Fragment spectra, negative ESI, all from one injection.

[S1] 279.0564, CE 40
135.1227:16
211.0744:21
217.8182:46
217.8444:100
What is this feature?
Reads as inorganic or metal-containing ion. Estimated probability 0.65. The spectrum may be mixed. RT = 271 s

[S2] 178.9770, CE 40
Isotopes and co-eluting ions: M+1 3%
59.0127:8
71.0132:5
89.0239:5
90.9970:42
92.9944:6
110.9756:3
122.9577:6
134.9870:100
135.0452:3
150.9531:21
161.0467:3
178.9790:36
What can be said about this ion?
Precursor loses CO2 to 134.9870. RT = 271 s

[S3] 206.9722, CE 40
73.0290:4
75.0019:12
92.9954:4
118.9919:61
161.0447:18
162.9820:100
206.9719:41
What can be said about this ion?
Precursor loses CO2 to 162.9820. The spectrum may be mixed. RT = 271 s

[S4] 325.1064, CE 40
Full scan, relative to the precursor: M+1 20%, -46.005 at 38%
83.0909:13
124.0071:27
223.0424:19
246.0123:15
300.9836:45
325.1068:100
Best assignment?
The ion is C11H21N2O7S-. A better scan would help confirm this. RT = 272 s

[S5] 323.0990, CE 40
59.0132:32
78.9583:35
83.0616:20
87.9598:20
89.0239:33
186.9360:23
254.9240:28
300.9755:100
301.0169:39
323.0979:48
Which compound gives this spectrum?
The ion is C12H19O10-. A better scan would help confirm this. Some main peaks are unassigned, so the spectrum may be mixed. The spectrum may be mixed. RT = 272 s

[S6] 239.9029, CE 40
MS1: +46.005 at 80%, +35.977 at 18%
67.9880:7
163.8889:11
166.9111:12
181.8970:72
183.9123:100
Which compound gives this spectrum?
Reads as inorganic or metal-containing ion. Estimated probability 0.80. RT = 272 s

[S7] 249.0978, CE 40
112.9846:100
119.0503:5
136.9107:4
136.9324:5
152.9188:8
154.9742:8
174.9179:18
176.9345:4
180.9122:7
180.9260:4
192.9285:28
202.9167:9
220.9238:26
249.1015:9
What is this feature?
Reads as inorganic or metal-containing ion. Estimated probability 0.80. The spectrum may be mixed. RT = 272 s

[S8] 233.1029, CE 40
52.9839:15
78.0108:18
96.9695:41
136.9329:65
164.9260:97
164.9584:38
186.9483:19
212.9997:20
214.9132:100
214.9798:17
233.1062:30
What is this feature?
Reads as inorganic or metal-containing ion. Estimated probability 0.80. The spectrum may be mixed. RT = 272 s

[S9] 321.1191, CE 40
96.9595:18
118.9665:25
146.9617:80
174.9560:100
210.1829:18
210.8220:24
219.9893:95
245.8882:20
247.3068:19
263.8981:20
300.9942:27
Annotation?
Tentative composition C13H21O9-. Another ion of the same compound would help confirm this. Some main peaks are unassigned, so the spectrum may be mixed. The spectrum may be mixed. RT = 272 s

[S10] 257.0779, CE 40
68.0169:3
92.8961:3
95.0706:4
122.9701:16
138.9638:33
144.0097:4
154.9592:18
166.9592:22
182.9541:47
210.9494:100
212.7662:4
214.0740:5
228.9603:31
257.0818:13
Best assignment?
Reads as inorganic or metal-containing ion. Estimated probability 0.80. The spectrum may be mixed. RT = 273 s

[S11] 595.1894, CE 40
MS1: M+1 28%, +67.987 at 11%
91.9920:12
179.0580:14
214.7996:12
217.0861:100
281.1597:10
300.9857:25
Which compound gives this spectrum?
Ion C24H35O17-, likely [M-H]- of C24H36O17; structure open. A better scan would help confirm this. Estimated probability 0.86. RT = 273 s.
Possible structures for C24H36O17 [M-H]- (probability): OCC1OC(OCC2OC(OCC3OC(Oc4ccc(O)cc4)C(O)C(O)C3O)C(O)C(O)C2O)C(O)C(O)C1O, p=0.17; not listed, p=0.83
Assigned peaks: 281.1597 C12H25O7-; 217.0861 C13H13O3-

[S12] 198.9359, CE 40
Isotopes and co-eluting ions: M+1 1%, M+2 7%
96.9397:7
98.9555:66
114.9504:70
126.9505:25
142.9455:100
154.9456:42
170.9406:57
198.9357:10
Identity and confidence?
Reads as inorganic or metal-containing ion. Estimated probability 0.80. RT = 273 s

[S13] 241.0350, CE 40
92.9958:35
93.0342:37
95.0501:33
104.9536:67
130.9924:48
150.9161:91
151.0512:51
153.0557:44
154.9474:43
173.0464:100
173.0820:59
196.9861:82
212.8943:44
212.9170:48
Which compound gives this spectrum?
The ion is C10H9O7-. A better scan would help confirm this. The spectrum may be mixed. RT = 273 s

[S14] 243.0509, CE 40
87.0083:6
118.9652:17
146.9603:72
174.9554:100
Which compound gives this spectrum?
Reads as inorganic or metal-containing ion. Estimated probability 0.80. The spectrum may be mixed. RT = 273 s

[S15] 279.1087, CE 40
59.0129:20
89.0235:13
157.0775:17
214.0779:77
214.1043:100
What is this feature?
Tentative composition C11H19O8-. A better scan would help confirm this. The spectrum may be mixed. RT = 274 s

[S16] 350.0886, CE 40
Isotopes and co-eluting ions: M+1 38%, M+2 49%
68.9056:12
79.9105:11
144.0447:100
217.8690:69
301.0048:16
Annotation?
Tentative composition C16H16NO8-. A better scan would help confirm this. Some main peaks are unassigned, so the spectrum may be mixed. RT = 274 s

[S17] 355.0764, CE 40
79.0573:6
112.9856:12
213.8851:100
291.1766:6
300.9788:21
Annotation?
Reads as inorganic or metal-containing ion. Estimated probability 0.65. RT = 274 s

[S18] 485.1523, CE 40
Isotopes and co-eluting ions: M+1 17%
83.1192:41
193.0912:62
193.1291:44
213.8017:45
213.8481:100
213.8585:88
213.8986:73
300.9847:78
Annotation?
The ion is C18H29O15-. A better scan would help confirm this. Some main peaks are unassigned, so the spectrum may be mixed. RT = 274 s

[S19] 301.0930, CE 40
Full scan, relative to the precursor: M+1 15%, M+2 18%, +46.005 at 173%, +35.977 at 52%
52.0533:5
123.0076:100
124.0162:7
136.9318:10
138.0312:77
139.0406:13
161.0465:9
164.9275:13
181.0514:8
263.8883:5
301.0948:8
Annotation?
[M-H]- of C13H18O8; a weak lead is Tachioside, COc1cc(OC2OC(CO)C(O)C(O)C2O)ccc1O or something close to it. Estimated probability 0.51. RT = 275 s.
Possible structures for C13H18O8 [M-H]- (probability): Tachioside, COc1cc(OC2OC(CO)C(O)C(O)C2O)ccc1O, p=0.18; Methoxybenzenediol + O-Hex, COc1cc(O)ccc1OC1OC(CO)C(O)C(O)C1O, p=0.05; not listed, p=0.77
Assigned peaks: 138.0312 C7H6O3-•

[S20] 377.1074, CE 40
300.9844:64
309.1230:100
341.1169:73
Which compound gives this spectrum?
Tentative composition C15H21O11-. Another ion of the same compound would help confirm this. Some main peaks are unassigned, so the spectrum may be mixed. The spectrum may be mixed. RT = 275 s

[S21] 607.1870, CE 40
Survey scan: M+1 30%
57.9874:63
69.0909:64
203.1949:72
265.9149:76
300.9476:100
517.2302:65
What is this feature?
Tentative composition C25H35O17-. Another ion of the same compound would help confirm this. Some main peaks are unassigned, so the spectrum may be mixed. RT = 275 s

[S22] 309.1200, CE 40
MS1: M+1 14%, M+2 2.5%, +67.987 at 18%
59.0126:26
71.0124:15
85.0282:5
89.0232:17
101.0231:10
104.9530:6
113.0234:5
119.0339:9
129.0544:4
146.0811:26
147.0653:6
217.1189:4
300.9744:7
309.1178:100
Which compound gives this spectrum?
Tentative composition C12H21O9-. A better scan would help confirm this. Estimated probability 0.81. RT = 275 s.
Possible structures for C12H22O9 [M-H]- (probability): CC1OC(C)(OC2OC(CO)C(O)C(O)C2O)C(O)C1O, p=0.10; OCC1OC(OC2CC(O)C(O)OC2CO)C(O)CC1O, p=0.06; OCC1OC(OCC2CC(O)C(O)CO2)C(O)C(O)C1O, p=0.05; CC1OCC(OC2OC(CO)C(O)C(O)C2O)C(O)C1O, p=0.05; CC1OC(CO)C(O)C1OC1OC(CO)C(O)C(O)C1O, p=0.05; not listed, p=0.69
Assigned peaks: 309.1178 C12H21O9- precursor; 147.0653 C6H11O4-; 129.0544 C6H9O3-; 119.0339 C4H7O4-; 113.0234 C5H5O3-; 101.0231 C4H5O3-; 89.0232 C3H5O3-; 85.0282 C4H5O2-; 71.0124 C3H3O2-; 59.0126 C2H3O2-

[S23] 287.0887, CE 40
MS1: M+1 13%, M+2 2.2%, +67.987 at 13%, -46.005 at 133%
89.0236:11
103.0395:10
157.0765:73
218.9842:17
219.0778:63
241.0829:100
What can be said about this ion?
Tentative composition C11H15N2O7-. A better scan would help confirm this. RT = 275 s

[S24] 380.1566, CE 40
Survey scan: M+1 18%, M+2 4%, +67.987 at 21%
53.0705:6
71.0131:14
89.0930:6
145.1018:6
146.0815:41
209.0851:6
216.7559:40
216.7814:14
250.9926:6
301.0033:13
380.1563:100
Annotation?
No confident match or formula. RT = 275 s

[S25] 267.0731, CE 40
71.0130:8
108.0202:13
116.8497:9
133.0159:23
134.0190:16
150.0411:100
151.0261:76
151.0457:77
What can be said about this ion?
Tentative composition C10H11N4O5-. Estimated probability 0.78. The spectrum may be mixed. RT = 275 s.
Assigned peaks: 151.0261 C5H3N4O2-; 108.0202 C4H2N3O-; 71.0130 C3H3O2-

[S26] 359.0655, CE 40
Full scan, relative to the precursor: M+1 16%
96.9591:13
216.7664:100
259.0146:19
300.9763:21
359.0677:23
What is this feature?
Reads as inorganic or metal-containing ion. Estimated probability 0.65. RT = 276 s

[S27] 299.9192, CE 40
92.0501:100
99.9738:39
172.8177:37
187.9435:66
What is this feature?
Reads as inorganic or metal-containing ion. Estimated probability 0.65. The spectrum may be mixed. RT = 276 s

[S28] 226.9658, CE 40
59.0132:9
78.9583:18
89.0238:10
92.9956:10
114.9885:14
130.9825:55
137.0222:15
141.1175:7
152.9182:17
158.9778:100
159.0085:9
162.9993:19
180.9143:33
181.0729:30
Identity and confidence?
Reads as inorganic or metal-containing ion. Estimated probability 0.80. The spectrum may be mixed. RT = 277 s

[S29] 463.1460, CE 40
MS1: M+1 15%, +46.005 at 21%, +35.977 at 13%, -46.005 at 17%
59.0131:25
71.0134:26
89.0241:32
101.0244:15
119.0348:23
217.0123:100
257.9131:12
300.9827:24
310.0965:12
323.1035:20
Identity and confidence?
Tentative composition C19H27O13-. A better scan would help confirm this. Estimated probability 0.79. RT = 277 s.
Assigned peaks: 119.0348 C4H7O4-; 101.0244 C4H5O3-; 89.0241 C3H5O3-; 71.0134 C3H3O2-; 59.0131 C2H3O2-

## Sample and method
Organism: Triticum aestivum
Instrument: Thermo Q Exactive HF-X Orbitrap
Preparation in this study: Grains (100 mg) ground in liquid nitrogen, extracted with 80% methanol, diluted to 53% methanol. Hypersil Gold C18 column, 12-min gradient, Q Exactive HF-X, positive and negative polarity.
Strain: Zhoumai 22
Method: negative polarity, C18
Extract: 80% methanol
Material: grain
This injection: cultivar: ZM22
Project: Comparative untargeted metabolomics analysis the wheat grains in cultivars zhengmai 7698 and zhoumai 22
